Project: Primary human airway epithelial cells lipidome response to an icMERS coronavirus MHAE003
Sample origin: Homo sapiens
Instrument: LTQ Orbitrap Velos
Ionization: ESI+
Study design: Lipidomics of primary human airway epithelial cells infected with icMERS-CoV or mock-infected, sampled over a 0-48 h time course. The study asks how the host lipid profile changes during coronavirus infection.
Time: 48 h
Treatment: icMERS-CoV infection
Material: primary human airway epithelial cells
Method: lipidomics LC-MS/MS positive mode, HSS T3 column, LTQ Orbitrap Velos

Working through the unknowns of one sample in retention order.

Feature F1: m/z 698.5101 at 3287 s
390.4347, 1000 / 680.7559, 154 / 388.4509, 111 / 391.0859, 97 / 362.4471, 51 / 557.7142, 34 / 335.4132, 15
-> Ion formula probably C39H73NO7P+.

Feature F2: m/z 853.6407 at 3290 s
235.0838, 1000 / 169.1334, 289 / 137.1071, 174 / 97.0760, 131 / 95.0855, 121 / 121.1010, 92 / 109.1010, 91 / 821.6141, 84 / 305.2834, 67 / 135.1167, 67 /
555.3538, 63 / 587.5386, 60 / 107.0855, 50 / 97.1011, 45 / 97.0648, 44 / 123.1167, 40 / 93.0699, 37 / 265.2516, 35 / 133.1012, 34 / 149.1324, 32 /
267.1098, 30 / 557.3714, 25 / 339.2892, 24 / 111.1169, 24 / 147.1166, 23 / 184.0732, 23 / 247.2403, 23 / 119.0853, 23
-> Low-mass fragments fit 137.1071 C8H13N2+, 135.1167 C10H15+, 121.1010 C9H13+, 109.1010 C8H13+, 97.0760 C5H9N2+, 95.0855 C7H11+. No formula scored well. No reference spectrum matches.

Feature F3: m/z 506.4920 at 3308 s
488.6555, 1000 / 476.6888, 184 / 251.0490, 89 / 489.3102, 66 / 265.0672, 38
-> The ion is C33H64NO2+. This scan alone may not settle the call. Much of the strong signal is not assigned to this ion.
